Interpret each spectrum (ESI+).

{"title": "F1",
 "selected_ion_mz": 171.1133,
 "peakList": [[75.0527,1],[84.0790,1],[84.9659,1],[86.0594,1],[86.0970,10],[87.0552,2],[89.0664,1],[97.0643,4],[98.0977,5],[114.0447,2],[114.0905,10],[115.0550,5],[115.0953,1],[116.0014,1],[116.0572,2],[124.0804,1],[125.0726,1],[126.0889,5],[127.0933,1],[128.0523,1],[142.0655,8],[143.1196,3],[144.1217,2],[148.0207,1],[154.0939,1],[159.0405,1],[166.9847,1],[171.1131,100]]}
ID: Ion C8H15N2O2+, likely [M+H]+ of C8H14N2O2; structure open. A better scan would help confirm this. Estimated probability 0.92. Elutes at 0.9 min.
Structure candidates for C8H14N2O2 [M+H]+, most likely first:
- 0.18 CCC(C)C1NC(=O)CNC1=O
- 0.06 3-(2-methylpropyl)piperazine-2,5-dione, CC(C)CC1NC(=O)CNC1=O
- 0.76 none of these
Peak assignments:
- 86.0594 C4H8NO+
- 86.0970 C5H12N+
- 87.0552 C3H7N2O+
- 97.0643 C6H9O+
- 98.0977 C6H12N+
- 114.0905 C6H12NO+
- 125.0726 C6H9N2O+
- 171.1131 C8H15N2O2+ precursor

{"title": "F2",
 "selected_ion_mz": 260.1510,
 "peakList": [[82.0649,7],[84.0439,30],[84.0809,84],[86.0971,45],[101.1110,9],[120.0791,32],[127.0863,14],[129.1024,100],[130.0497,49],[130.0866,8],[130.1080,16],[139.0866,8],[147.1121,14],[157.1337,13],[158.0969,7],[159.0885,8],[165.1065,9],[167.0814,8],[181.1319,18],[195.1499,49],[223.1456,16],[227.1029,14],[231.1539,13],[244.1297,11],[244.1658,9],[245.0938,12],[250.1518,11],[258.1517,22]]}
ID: Tentative composition C13H18N5O+. The call may need more than this one scan. Estimated probability 0.74. Elutes at 0.9 min.
Structure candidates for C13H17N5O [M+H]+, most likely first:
- 0.44 1,N6-Hydroxy-epoxyoctenal-adenine, CCCCCC(O)c1cnc2c3[nH]cnc3ncn12
- 0.56 none of these
Peak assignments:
- 82.0649 C5H8N+
- 84.0439 C4H6NO+
- 84.0809 C5H10N+
- 86.0971 C5H12N+
- 120.0791 C8H10N+
- 127.0863 C6H11N2O+
- 129.1024 C6H13N2O+
- 139.0866 C7H11N2O+
- 158.0969 C11H12N+

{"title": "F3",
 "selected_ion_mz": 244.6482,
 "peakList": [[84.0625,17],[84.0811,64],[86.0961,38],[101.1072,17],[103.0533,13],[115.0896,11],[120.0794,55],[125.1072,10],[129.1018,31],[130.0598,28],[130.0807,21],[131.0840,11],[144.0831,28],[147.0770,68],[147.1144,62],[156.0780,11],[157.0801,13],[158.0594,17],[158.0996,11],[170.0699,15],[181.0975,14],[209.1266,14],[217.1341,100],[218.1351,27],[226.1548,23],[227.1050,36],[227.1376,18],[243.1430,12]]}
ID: No confident match or formula. Elutes at 0.9 min.

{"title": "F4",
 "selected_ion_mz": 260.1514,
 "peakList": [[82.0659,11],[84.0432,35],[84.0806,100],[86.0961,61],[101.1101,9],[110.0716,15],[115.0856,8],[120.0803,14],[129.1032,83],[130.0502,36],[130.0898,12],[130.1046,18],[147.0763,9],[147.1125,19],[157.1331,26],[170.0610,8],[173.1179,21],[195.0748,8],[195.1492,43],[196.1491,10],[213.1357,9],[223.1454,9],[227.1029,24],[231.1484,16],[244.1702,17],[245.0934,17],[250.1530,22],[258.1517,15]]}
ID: Tentative composition C13H18N5O+. The call may need more than this one scan. Estimated probability 0.73. Elutes at 1.0 min.
Structure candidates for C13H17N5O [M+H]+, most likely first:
- 0.44 1,N6-Hydroxy-epoxyoctenal-adenine, CCCCCC(O)c1cnc2c3[nH]cnc3ncn12
- 0.56 none of these
Peak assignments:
- 82.0659 C5H8N+
- 84.0806 C5H10N+
- 86.0961 C5H12N+
- 110.0716 C5H8N3+
- 115.0856 C5H11N2O+
- 120.0803 C8H10N+
- 129.1032 C6H13N2O+
- 170.0610 C11H8NO+

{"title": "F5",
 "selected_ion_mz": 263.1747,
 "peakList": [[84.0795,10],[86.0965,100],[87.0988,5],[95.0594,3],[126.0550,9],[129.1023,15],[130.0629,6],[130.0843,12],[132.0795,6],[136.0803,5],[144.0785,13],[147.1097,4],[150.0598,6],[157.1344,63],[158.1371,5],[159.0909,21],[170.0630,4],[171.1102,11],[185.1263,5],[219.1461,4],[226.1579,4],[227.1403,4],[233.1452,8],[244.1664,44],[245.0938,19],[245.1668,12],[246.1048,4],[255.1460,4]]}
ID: Tentative composition C15H23N2O2+. A better scan would help confirm this. Estimated probability 0.71. Elutes at 1.0 min.
Peak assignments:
- 84.0795 C5H10N+
- 86.0965 C5H12N+
- 126.0550 C6H8NO2+
- 129.1023 C6H13N2O+
- 132.0795 C9H10N+
- 157.1344 C8H17N2O+
- 159.0909 C10H11N2+
- 245.1668 C15H21N2O+

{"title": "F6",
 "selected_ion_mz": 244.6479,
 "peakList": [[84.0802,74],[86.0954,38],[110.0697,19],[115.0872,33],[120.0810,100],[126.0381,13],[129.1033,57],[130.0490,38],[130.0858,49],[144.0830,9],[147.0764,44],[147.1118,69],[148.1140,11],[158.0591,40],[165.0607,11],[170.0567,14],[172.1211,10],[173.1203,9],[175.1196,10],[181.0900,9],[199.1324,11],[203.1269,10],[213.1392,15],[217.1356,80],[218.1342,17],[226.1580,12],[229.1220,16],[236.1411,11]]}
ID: Unassigned. Elutes at 1.0 min.

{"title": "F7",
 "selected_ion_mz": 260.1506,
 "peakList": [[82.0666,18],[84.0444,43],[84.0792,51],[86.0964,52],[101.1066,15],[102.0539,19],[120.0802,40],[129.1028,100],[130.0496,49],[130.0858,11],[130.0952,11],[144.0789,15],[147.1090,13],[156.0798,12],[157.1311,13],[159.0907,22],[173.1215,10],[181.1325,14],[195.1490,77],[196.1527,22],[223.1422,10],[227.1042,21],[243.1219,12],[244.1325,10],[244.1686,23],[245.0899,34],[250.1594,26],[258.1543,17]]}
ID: Tentative composition C12H22NO5+. The call may need more than this one scan. Elutes at 1.0 min.

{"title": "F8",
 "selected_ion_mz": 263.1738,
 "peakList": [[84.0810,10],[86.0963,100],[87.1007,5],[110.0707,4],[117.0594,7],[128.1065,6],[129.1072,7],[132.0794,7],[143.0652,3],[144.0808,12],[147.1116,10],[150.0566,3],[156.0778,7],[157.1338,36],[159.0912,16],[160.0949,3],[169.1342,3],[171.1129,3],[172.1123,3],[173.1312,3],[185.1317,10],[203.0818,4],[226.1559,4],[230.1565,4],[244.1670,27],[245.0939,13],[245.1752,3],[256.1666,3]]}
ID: Tentative composition C15H23N2O2+. A better scan would help confirm this. Estimated probability 0.69. Elutes at 1.0 min.
Peak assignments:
- 84.0810 C5H10N+
- 86.0963 C5H12N+
- 128.1065 C7H14NO+
- 132.0794 C9H10N+
- 144.0808 C10H10N+
- 147.1116 C6H15N2O2+
- 157.1338 C8H17N2O+
- 159.0912 C10H11N2+
- 185.1317 C14H17+

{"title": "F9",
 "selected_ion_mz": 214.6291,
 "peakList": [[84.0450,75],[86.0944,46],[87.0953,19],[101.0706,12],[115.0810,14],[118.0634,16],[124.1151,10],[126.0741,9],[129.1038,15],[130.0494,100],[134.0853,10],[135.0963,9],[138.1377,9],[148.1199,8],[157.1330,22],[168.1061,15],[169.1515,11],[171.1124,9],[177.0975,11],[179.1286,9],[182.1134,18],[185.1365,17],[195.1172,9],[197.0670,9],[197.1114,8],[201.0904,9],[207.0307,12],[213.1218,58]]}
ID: Unknown. Elutes at 1.0 min.

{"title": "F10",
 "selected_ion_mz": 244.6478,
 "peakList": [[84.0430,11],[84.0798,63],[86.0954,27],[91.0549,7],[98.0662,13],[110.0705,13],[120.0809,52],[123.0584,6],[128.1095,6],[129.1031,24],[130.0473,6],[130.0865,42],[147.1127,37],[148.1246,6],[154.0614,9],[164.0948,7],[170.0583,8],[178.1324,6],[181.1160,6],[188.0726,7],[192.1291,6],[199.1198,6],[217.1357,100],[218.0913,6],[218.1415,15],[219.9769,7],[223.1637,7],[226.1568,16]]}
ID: No confident match or formula. Elutes at 1.0 min.

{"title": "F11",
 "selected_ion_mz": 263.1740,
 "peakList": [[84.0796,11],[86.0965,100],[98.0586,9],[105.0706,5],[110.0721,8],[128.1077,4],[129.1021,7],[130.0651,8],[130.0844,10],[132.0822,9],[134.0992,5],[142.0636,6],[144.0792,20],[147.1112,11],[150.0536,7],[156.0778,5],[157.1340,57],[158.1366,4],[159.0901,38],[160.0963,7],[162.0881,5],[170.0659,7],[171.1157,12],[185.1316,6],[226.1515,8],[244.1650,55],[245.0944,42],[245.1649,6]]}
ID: Tentative composition C15H23N2O2+. A better scan would help confirm this. Estimated probability 0.61. Elutes at 1.0 min.
Peak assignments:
- 84.0796 C5H10N+
- 86.0965 C5H12N+
- 98.0586 C5H8NO+
- 105.0706 C8H9+
- 128.1077 C7H14NO+
- 129.1021 C6H13N2O+
- 130.0651 C9H8N+
- 132.0822 C9H10N+
- 142.0636 C10H8N+
- 144.0792 C10H10N+
- 147.1112 C6H15N2O2+
- 150.0536 C8H8NO2+
- 157.1340 C8H17N2O+
- 159.0901 C10H11N2+
- 171.1157 C13H15+
- 185.1316 C14H17+
- 245.1649 C15H21N2O+

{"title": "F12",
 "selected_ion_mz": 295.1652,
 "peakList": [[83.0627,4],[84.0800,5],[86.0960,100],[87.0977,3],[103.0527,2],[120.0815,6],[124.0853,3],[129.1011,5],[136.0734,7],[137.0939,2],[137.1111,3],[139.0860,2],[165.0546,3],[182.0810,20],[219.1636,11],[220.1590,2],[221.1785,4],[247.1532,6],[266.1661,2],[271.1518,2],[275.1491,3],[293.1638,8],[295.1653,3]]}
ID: Tentatively H-Leu-Tyr-OH, CC(C)CC(N)C(=O)NC(Cc1ccc(O)cc1)C(=O)O or a related isomer (C15H22N2O4, [M+H]+). Class: Carboxylic acids and derivatives. Estimated probability 0.64. Elutes at 1.0 min.
Structure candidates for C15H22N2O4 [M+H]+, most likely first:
- 0.64 H-Leu-Tyr-OH, CC(C)CC(N)C(=O)NC(Cc1ccc(O)cc1)C(=O)O
- 0.12 Ile-Tyr, CCC(C)C(N)C(=O)NC(Cc1ccc(O)cc1)C(=O)O
- 0.24 none of these
Peak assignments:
- 84.0800 C5H10N+
- 86.0960 C5H12N+
- 120.0815 C8H10N+
- 129.1011 C6H13N2O+
- 182.0810 C9H12NO3+

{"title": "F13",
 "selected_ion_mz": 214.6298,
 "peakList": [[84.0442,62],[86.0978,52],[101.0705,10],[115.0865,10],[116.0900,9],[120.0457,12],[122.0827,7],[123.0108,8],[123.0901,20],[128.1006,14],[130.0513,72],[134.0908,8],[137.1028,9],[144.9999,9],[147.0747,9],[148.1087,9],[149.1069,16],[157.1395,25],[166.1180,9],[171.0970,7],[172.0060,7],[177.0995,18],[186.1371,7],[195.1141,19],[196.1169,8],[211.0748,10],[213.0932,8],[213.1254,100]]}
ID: Unknown. Elutes at 1.0 min.

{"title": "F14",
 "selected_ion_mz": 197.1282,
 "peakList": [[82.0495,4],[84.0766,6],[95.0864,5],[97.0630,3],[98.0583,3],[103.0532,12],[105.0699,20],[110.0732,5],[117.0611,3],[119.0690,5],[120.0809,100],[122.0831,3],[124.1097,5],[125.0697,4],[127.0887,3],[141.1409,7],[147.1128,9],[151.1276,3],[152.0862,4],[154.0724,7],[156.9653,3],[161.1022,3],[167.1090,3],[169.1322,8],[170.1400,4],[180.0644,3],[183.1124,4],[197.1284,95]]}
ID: Tentative composition C10H17N2O2+. Estimated probability 0.76. Elutes at 1.0 min.
Peak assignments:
- 95.0864 C7H11+
- 103.0532 C8H7+
- 105.0699 C8H9+
- 120.0809 C8H10N+
- 147.1128 C6H15N2O2+
- 169.1322 C9H17N2O+
- 197.1284 C10H17N2O2+ precursor

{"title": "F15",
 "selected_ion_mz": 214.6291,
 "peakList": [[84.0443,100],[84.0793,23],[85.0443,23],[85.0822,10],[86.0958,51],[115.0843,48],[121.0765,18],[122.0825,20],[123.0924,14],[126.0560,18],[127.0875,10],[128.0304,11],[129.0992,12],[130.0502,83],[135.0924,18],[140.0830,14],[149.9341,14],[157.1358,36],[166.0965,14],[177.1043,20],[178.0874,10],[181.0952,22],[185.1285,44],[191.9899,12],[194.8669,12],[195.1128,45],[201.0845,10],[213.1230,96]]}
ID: Not annotated. Elutes at 1.0 min.

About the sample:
Study organism: Escherichia coli
MS platform: maXis 4G
Preparation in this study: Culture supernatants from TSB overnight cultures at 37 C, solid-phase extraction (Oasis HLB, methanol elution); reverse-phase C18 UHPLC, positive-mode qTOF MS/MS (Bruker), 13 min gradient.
Run details: material: culture supernatant; medium: tryptic soy broth; extract: solid-phase extraction, methanol eluate
Data set: AMG Bloom Attack
